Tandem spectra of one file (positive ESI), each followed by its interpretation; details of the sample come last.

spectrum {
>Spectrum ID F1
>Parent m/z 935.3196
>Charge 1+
ion 67.055: 214 = C5H7+
ion 79.054: 532 = C6H7+
ion 81.034: 999 = C5H5O+
ion 81.070: 302 = C6H9+
ion 83.049: 486 = C5H7O+
ion 91.054: 357 = C7H7+
ion 93.070: 335 = C7H9+
ion 95.049: 388 = C6H7O+
ion 95.086: 231 = C7H11+
ion 97.065: 210 = C6H9O+
ion 105.070: 370 = C8H9+
ion 107.049: 227 = C7H7O+
ion 107.086: 159 = C8H11+
ion 117.070: 193 = C9H9+
ion 119.086: 179 = C9H11+
ion 123.080: 152 = C8H11O+
ion 125.060: 156 = C7H9O2+
ion 129.070: 171 = C10H9+
ion 131.086: 376 = C10H11+
ion 157.101: 145 = C12H13+
ion 297.123: 579 = C17H17N2O3+
ion 583.256: 186
}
Best ion formula, uncertain: C45H51N4O18+. This ion alone may not settle the call. tR 256 s.

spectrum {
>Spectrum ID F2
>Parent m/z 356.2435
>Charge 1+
ion 60.081: 187 = C3H10N+
ion 67.055: 184 = C5H7+
ion 69.070: 164 = C5H9+
ion 71.049: 191 = C4H7O+
ion 79.054: 251 = C6H7+
ion 81.070: 229 = C6H9+
ion 85.028: 319 = C4H5O2+
ion 85.065: 118 = C5H9O+
ion 93.070: 406 = C7H9+
ion 95.086: 261 = C7H11+
ion 97.065: 182 = C6H9O+
ion 105.070: 114 = C8H9+
ion 107.086: 483 = C8H11+
ion 109.101: 192 = C8H13+
ion 135.117: 879 = C10H15+
ion 136.120: 103
ion 153.127: 331 = C10H17O+
ion 159.117: 133 = C12H15+
ion 165.091: 143 = C10H13O2+
ion 235.130: 150
ion 295.151: 293
ion 356.243: 999 = precursor
}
C19H34NO5+; most likely C19H33NO5 as [M+H]+. No structure assigned. tR 256 s.

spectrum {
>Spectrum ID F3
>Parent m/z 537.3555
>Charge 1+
ion 73.029: 244 = C3H5O2+
ion 81.070: 190 = C6H9+
ion 85.029: 314 = C4H5O2+
ion 87.044: 512 = C4H7O2+
ion 89.060: 999
ion 93.070: 157 = C7H9+
ion 95.085: 179 = C7H11+
ion 105.070: 148 = C8H9+
ion 107.086: 194 = C8H11+
ion 109.101: 151 = C8H13+
ion 121.101: 171 = C9H13+
ion 126.022: 183
ion 129.066: 159 = C5H9N2O2+
ion 130.050: 186 = C5H8NO3+
ion 133.086: 499
ion 133.101: 161
ion 147.076: 228 = C5H11N2O3+
ion 177.112: 143
ion 281.225: 124 = C21H29+
ion 337.252: 273
ion 385.311: 138 = C26H41O2+
ion 447.346: 137 = C28H47O4+ loss of CH2N2O3
}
[M+H]+ of C29H48N2O7; a weak lead is Gln-CA, CC(CCC(=O)NC(CCC(N)=O)C(=O)O)C1CCC2C3C(O)CC4CC(O)CCC4(C)C3CC(O)C12C or something close to it. This scan alone may not settle the call. tR 257 s.

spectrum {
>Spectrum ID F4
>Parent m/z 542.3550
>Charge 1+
ion 67.055: 61 = C5H7+
ion 71.050: 34
ion 73.029: 155 = C3H5O2+
ion 73.065: 34
ion 81.070: 49 = C6H9+
ion 87.044: 112 = C4H7O2+
ion 89.060: 416 = C4H9O2+
ion 93.070: 39
ion 95.085: 43 = C7H11+
ion 107.085: 34
ion 109.101: 86 = C8H13+
ion 119.086: 40 = C9H11+
ion 133.086: 202
ion 147.116: 31
ion 177.112: 53 = C8H17O4+
ion 199.133: 999 = C11H19O3+
ion 200.136: 58
ion 215.128: 98 = C11H19O4+
ion 229.144: 42 = C12H21O4+
}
C25H52NO11+; most likely C25H48O11 as [M+NH4]+. No structure assigned. tR 257 s.

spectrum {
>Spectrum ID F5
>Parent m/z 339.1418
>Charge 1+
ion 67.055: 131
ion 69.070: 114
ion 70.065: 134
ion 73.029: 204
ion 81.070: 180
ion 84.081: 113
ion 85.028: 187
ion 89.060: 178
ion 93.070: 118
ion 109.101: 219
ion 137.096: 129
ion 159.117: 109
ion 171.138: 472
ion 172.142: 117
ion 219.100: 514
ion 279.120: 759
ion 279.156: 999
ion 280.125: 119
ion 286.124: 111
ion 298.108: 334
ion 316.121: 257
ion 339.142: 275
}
Low-mass fragments fit 171.138 C10H19O2+, 159.117 C12H15+, 137.096 C9H13O+, 109.101 C8H13+, 93.070 C7H9+, 89.060 C4H9O2+, 85.028 C4H5O2+, 84.081 C5H10N+, 81.070 C6H9+, 73.029 C3H5O2+, 70.065 C4H8N+, 69.070 C5H9+, 67.055 C5H7+. Often a marker: 89.060 (polyethylene glycol unit); isomers are possible. No confident formula. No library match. tR 257 s.

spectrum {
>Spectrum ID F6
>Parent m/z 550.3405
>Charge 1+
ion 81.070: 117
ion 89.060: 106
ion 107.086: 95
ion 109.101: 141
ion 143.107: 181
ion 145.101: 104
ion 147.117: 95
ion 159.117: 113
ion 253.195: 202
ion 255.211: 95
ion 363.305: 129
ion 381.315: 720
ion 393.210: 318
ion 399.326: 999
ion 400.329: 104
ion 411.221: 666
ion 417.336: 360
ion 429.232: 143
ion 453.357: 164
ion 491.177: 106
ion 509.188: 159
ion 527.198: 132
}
Composition C27H52NO8S+; not identified further. This scan alone may not settle the call. tR 259 s.

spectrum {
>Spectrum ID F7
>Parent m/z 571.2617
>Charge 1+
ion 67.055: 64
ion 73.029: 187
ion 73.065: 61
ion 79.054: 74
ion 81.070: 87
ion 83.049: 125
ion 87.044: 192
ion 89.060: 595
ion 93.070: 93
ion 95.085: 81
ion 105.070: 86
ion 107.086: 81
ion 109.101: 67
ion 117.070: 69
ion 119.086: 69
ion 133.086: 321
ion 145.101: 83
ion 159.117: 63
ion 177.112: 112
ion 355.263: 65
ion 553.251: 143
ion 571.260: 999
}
Mass differences fit H2O to 553.251. Low-mass fragments fit 159.117 C12H15+, 145.101 C11H13+, 119.086 C9H11+, 117.070 C9H9+, 109.101 C8H13+, 107.086 C8H11+, 105.070 C8H9+, 95.085 C7H11+, 93.070 C7H9+, 89.060 C4H9O2+, 87.044 C4H7O2+, 83.049 C5H7O+, 81.070 C6H9+, 79.054 C6H7+, 73.065 C4H9O+, 73.029 C3H5O2+, 67.055 C5H7+. Often a marker: 89.060 (polyethylene glycol unit); isomers are possible. Tentative formulas, best first: C28H40N2NaO9+, score 0.17; C25H39N4O11+, score 0.15. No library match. tR 259 s.

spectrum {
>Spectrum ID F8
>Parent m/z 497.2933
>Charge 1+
ion 67.055: 178 = C5H7+
ion 73.029: 453 = C3H5O2+
ion 81.070: 243 = C6H9+
ion 87.044: 294 = C4H7O2+
ion 89.060: 999
ion 95.049: 370 = C6H7O+
ion 105.070: 198 = C8H9+
ion 109.101: 299 = C8H13+
ion 117.070: 619 = C9H9+
ion 131.086: 213 = C10H11+
ion 133.086: 508
ion 133.101: 313
ion 147.116: 178 = C11H15+
ion 157.101: 229 = C12H13+
ion 159.117: 223 = C12H15+
ion 175.112: 285 = C12H15O+
ion 253.195: 349 = C19H25+
ion 317.137: 279
ion 377.157: 380
ion 381.316: 455
ion 399.327: 508 = C27H43O2+ loss of H2O4S
ion 437.176: 534
}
Composition C27H45O6S+; not identified further. Likely class: Steroids and steroid derivatives. This scan alone may not settle the call. tR 260 s.

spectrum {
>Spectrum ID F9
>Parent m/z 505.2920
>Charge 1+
ion 60.081: 200
ion 67.055: 78 = C5H7+
ion 73.029: 342 = C3H5O2+
ion 80.054: 101
ion 81.070: 170 = C6H9+
ion 85.028: 999 = C4H5O2+
ion 87.044: 182 = C4H7O2+
ion 89.060: 783
ion 93.070: 100 = C7H9+
ion 95.085: 131 = C7H11+
ion 102.068: 120
ion 107.085: 107 = C8H11+
ion 121.101: 121 = C9H13+
ion 122.027: 94
ion 130.086: 168
ion 133.086: 357
ion 144.102: 173
ion 163.148: 77 = C12H19+
ion 177.112: 153
ion 223.169: 91 = C14H23O2+
ion 307.190: 318 = C18H27O4+
ion 505.295: 923 = precursor
}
Best ion formula, uncertain: C30H42NaO5+. This ion alone may not settle the call. tR 260 s.

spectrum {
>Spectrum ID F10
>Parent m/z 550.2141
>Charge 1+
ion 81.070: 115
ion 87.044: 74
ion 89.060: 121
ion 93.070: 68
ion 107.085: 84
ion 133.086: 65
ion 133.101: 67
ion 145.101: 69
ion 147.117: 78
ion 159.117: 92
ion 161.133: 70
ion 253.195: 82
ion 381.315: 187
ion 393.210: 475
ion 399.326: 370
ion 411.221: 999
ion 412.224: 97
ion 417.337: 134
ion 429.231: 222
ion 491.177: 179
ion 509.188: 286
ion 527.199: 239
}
Low-mass fragments fit 161.133 C12H17+, 159.117 C12H15+, 147.117 C11H15+, 145.101 C11H13+, 107.085 C8H11+, 93.070 C7H9+, 89.060 C4H9O2+, 87.044 C4H7O2+, 81.070 C6H9+. No confident formula. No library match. tR 261 s.

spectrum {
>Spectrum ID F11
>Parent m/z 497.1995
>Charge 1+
ion 73.029: 225 = C3H5O2+
ion 79.054: 83 = C6H7+
ion 81.070: 111 = C6H9+
ion 87.044: 150 = C4H7O2+
ion 89.060: 498 = C4H9O2+
ion 91.054: 151 = C7H7+
ion 93.070: 86 = C7H9+
ion 95.049: 387 = C6H7O+
ion 105.070: 144 = C8H9+
ion 117.070: 844 = C9H9+
ion 129.070: 122 = C10H9+
ion 131.085: 207 = C10H11+
ion 133.086: 223
ion 133.101: 283
ion 157.101: 189 = C12H13+
ion 175.112: 411 = C12H15O+
ion 257.115: 165 = C14H18NaO3+
ion 317.136: 302 = C16H22NaO5+
ion 377.157: 481 = C18H26NaO7+
ion 437.177: 745 = C20H30NaO9+ loss of C2H4O2
ion 438.181: 82
ion 497.198: 999 = precursor
}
Best ion formula, uncertain: C22H34NaO11+. tR 262 s.

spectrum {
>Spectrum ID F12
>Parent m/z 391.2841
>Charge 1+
ion 81.069: 69
ion 95.084: 78
ion 105.068: 74
ion 107.084: 83
ion 109.100: 72
ion 121.100: 102
ion 133.101: 120
ion 135.115: 77
ion 145.101: 158 = C11H13+
ion 147.117: 101 = C11H15+
ion 149.023: 208 = C8H5O3+
ion 159.117: 258 = C12H15+
ion 161.133: 137 = C12H17+
ion 173.132: 78 = C13H17+
ion 193.122: 70 = C12H17O2+
ion 199.148: 86 = C15H19+
ion 213.164: 90 = C16H21+
ion 319.242: 73 = C24H31+ loss of H8O4
ion 337.252: 144 = C24H33O+ loss of 3 H2O
ion 355.263: 999 = C24H35O2+ loss of 2 H2O
ion 356.267: 134
ion 373.274: 180 = C24H37O3+ loss of H2O
}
Likely cholic acid, CC(CCC(=O)O)C1CCC2C3C(O)CC4CC(O)CCC4(C)C3CC(O)C12C or a close isomer (C24H40O5, [M+H-H2O]+). tR 262 s.
Possible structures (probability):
- cholic acid, CC(CCC(=O)O)C1CCC2C3C(O)CC4CC(O)CCC4(C)C3CC(O)C12C as [M+H-H2O]+: 0.27
- 3beta-Hydroxy-11-oxo-5beta-cholan-24-oic Acid, CC(CCC(=O)O)C1CCC2C3CCC4CC(O)CCC4(C)C3C(=O)CC12C as [M+H]+: 0.05
- 3alpha,12beta-Dihydroxy-5beta-chol-9(11)-en-24-oic Acid, CC(CCC(=O)O)C1CCC2C3CCC4CC(O)CCC4(C)C3=CC(O)C12C as [M+H]+: 0.05
- not listed: 0.63

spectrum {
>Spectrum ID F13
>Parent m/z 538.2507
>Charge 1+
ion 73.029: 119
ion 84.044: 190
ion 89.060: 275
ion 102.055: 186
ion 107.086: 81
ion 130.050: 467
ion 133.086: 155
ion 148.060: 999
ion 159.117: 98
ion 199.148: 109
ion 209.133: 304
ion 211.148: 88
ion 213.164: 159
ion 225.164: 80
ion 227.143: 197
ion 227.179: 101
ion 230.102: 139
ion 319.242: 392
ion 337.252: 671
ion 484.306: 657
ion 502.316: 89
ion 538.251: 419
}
Low-mass fragments fit 159.117 C12H15+, 148.060 C5H10NO4+, 130.050 C5H8NO3+, 107.086 C8H11+, 102.055 C4H8NO2+, 89.060 C4H9O2+, 84.044 C4H6NO+, 73.029 C3H5O2+. Often a marker: 89.060 (polyethylene glycol unit), 84.044 (glutamate or glutamine fragment); isomers are possible. No confident formula. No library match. tR 263 s.

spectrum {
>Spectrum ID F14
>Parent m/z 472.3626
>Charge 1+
ion 81.070: 118 = C6H9+
ion 85.065: 66 = C5H9O+
ion 89.060: 112
ion 93.070: 71 = C7H9+
ion 95.085: 71 = C7H11+
ion 107.086: 78 = C8H11+
ion 109.101: 57 = C8H13+
ion 133.101: 65
ion 135.117: 59 = C10H15+
ion 145.086: 256 = C7H13O3+
ion 145.101: 85 = C11H13+
ion 147.117: 63 = C11H15+
ion 159.117: 90 = C12H15+
ion 213.164: 88 = C16H21+
ion 227.180: 90 = C17H23+
ion 253.195: 201 = C19H25+
ion 347.273: 66
ion 365.284: 103
ion 383.294: 145 = C26H39O2+ loss of H11NO4
ion 401.305: 999 = C26H41O3+ loss of H9NO3
ion 402.309: 117
ion 419.315: 371 = C26H43O4+ loss of 2 H2O + NH3
}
C26H50NO6+; most likely C26H46O6 as [M+NH4]+. No structure assigned. Likely class: Steroids and steroid derivatives. tR 264 s.
Possible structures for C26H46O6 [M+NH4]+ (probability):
- 27-Norcholestanehexol, CC(CCC(O)C(O)CO)C1CCC2C3C(O)CC4CC(O)CCC4(C)C3CC(O)C12C: 0.44
- not listed: 0.56

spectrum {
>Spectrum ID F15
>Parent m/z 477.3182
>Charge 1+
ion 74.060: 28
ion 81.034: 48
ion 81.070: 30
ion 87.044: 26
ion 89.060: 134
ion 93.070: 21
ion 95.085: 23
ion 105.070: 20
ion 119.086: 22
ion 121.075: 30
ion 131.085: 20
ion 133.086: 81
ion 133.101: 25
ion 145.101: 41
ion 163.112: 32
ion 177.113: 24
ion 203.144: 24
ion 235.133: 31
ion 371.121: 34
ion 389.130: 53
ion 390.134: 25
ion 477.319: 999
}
Low-mass fragments fit 163.112 C11H15O+, 145.101 C11H13+, 131.085 C10H11+, 119.086 C9H11+, 105.070 C8H9+, 95.085 C7H11+, 93.070 C7H9+, 89.060 C4H9O2+, 87.044 C4H7O2+, 81.070 C6H9+, 81.034 C5H5O+, 74.060 C3H8NO+. Often a marker: 89.060 (polyethylene glycol unit); isomers are possible. No confident formula. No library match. tR 264 s.

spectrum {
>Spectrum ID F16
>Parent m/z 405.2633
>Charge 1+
ion 97.065: 588 = C6H9O+
ion 107.086: 96 = C8H11+
ion 119.085: 124 = C9H11+
ion 121.065: 132 = C8H9O+
ion 145.101: 130 = C11H13+
ion 175.112: 101 = C12H15O+
ion 183.117: 109 = C14H15+
ion 185.132: 102 = C14H17+
ion 199.148: 115 = C15H19+
ion 209.133: 603 = C16H17+
ion 227.143: 241 = C16H19O+
ion 241.159: 175 = C17H21O+
ion 268.182: 251 = C19H24O+•
ion 293.190: 118 = C21H25O+
ion 311.200: 137 = C21H27O2+ loss of C3H10O3
ion 315.210: 98 = C24H27+ loss of H10O5
ion 333.221: 325 = C24H29O+ loss of H8O4
ion 351.232: 457 = C24H31O2+ loss of 3 H2O
ion 369.243: 999 = C24H33O3+ loss of 2 H2O
ion 370.246: 99
ion 387.253: 98 = C24H35O4+ loss of H2O
ion 405.264: 623 = precursor
}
[M+H]+ of C24H36O5; a weak lead is 7alpha,12alpha-dihydroxy-3-oxochol-4-en-24-oate, CC(CCC(=O)O)C1CCC2C3C(O)CC4=CC(=O)CCC4(C)C3CC(O)C12C or something close to it. Likely class: Steroids and steroid derivatives. tR 265 s.
Possible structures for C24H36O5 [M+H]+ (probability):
- 7alpha,12alpha-dihydroxy-3-oxochol-4-en-24-oate, CC(CCC(=O)O)C1CCC2C3C(O)CC4=CC(=O)CCC4(C)C3CC(O)C12C: 0.36
- 3alpha,12alpha-Dihydroxy-6-oxo-5beta-chol-7-en-24-oic Acid, CC(CCC(=O)O)C1CCC2C3=CC(=O)C4CC(O)CCC4(C)C3CC(O)C21C: 0.12
- not listed: 0.52

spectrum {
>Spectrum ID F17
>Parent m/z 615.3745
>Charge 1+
ion 72.045: 155
ion 81.070: 166 = C6H9+
ion 87.044: 149 = C4H7O2+
ion 89.060: 403 = C4H9O2+
ion 95.085: 164 = C7H11+
ion 105.070: 115 = C8H9+
ion 107.086: 153 = C8H11+
ion 129.091: 221 = C7H13O2+
ion 133.086: 227
ion 133.101: 141
ion 135.117: 149 = C10H15+
ion 141.018: 141 = C6H5O4+
ion 145.101: 165 = C11H13+
ion 147.117: 143 = C11H15+
ion 159.117: 180 = C12H15+
ion 162.076: 473
ion 253.195: 182 = C19H25+
ion 349.289: 165
ion 367.300: 184
ion 385.310: 999 = C26H41O2+
ion 386.313: 145
ion 403.321: 249 = C26H43O3+
}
C32H55O11+; most likely C32H54O11 as [M+H]+. No structure assigned. Likely class: Steroids and steroid derivatives. This scan alone may not settle the call. tR 266 s.

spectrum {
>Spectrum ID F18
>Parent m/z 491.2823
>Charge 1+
ion 81.070: 239 = C6H9+
ion 89.060: 405 = C4H9O2+
ion 91.054: 190 = C7H7+
ion 93.070: 139 = C7H9+
ion 95.049: 348 = C6H7O+
ion 105.070: 236 = C8H9+
ion 117.070: 760 = C9H9+
ion 129.070: 126 = C10H9+
ion 131.086: 365 = C10H11+
ion 133.086: 170
ion 133.101: 430
ion 157.101: 252 = C12H13+
ion 161.133: 125 = C12H17+
ion 173.096: 167 = C12H13O+
ion 175.112: 913 = C12H15O+
ion 199.148: 237 = C15H19+
ion 235.133: 999 = C14H19O3+
ion 295.153: 218
ion 337.252: 118
ion 393.209: 334 = C16H34NaO9+ loss of C6H10O
ion 411.222: 332 = C18H35O10+ loss of C4H9Na
ion 491.282: 802 = precursor
}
C22H44NaO10+; most likely C22H44O10 as [M+Na]+. No structure assigned. This ion alone may not settle the call. tR 266 s.

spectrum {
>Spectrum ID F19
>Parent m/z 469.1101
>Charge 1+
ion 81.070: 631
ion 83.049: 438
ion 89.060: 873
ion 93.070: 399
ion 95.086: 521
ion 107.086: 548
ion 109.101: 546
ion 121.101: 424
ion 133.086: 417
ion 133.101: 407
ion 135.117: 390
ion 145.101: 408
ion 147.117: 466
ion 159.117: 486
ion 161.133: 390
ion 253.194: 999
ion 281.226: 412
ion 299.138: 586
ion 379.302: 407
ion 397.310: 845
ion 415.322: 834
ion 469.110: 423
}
Low-mass fragments fit 161.133 C12H17+, 159.117 C12H15+, 147.117 C11H15+, 145.101 C11H13+, 135.117 C10H15+, 121.101 C9H13+, 109.101 C8H13+, 107.086 C8H11+, 95.086 C7H11+, 93.070 C7H9+, 89.060 C4H9O2+, 83.049 C5H7O+, 81.070 C6H9+. Often a marker: 89.060 (polyethylene glycol unit); isomers are possible. No confident formula. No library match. tR 267 s.

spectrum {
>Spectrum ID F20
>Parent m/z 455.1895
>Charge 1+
ion 81.070: 51 = C6H9+
ion 85.029: 57 = C4H5O2+
ion 89.060: 100 = C4H9O2+
ion 91.054: 48 = C7H7+
ion 93.070: 111 = C7H9+
ion 95.086: 131 = C7H11+
ion 105.070: 124 = C8H9+
ion 107.086: 40 = C8H11+
ion 119.086: 133 = C9H11+
ion 131.085: 88 = C10H11+
ion 133.086: 49
ion 133.101: 365
ion 147.117: 132 = C11H15+
ion 157.101: 40 = C12H13+
ion 175.112: 260 = C12H15O+
ion 193.123: 141 = C12H17O2+
ion 215.105: 259 = C12H16NaO2+
ion 275.125: 351 = C14H20NaO4+
ion 335.146: 493 = C16H24NaO6+
ion 383.293: 37
ion 395.168: 504 = C18H28NaO8+ loss of C2H4O2
ion 455.189: 999 = precursor
}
C20H32NaO10+; most likely C20H32O10 as [M+Na]+. No structure assigned. tR 268 s.
Possible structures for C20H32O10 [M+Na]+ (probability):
- 5,6,7,8-tetraacetyloxydodecanoic acid, CCCCC(OC(C)=O)C(OC(C)=O)C(OC(C)=O)C(CCCC(=O)O)OC(C)=O: 0.20
- not listed: 0.80

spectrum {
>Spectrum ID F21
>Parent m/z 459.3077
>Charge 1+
ion 67.055: 17 = C5H7+
ion 69.070: 10 = C5H9+
ion 73.029: 18 = C3H5O2+
ion 79.054: 12 = C6H7+
ion 81.070: 13 = C6H9+
ion 85.028: 10 = C4H5O2+
ion 87.044: 18 = C4H7O2+
ion 89.060: 119
ion 93.070: 10 = C7H9+
ion 95.085: 11 = C7H11+
ion 105.070: 13 = C8H9+
ion 109.101: 20 = C8H13+
ion 117.070: 11 = C9H9+
ion 119.085: 14 = C9H11+
ion 121.101: 6 = C9H13+
ion 131.086: 20 = C10H11+
ion 133.086: 57
ion 133.101: 14
ion 159.117: 27 = C12H15+
ion 165.091: 24 = C10H13O2+
ion 199.133: 38 = C11H19O3+
ion 459.308: 999 = precursor
}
C26H44NaO5+; most likely C26H44O5 as [M+Na]+. No structure assigned. This ion alone may not settle the call. tR 269 s.

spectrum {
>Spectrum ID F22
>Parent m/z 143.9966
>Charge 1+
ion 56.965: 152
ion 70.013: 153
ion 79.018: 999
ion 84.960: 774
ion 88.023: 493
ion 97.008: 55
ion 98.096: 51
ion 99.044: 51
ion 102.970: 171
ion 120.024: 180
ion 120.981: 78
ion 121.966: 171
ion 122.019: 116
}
Low-mass fragments fit 79.018 C5H3O+. No confident formula. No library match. tR 270 s.

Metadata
Source: Homo sapiens
Instrument: Q Exactive
Study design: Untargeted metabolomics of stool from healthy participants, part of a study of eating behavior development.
Sample metadata: clinical group: healthy; material: stool; method: C18 RP-UHPLC, Q Exactive, positive mode; extract: ethanol-water (9:1)
Study: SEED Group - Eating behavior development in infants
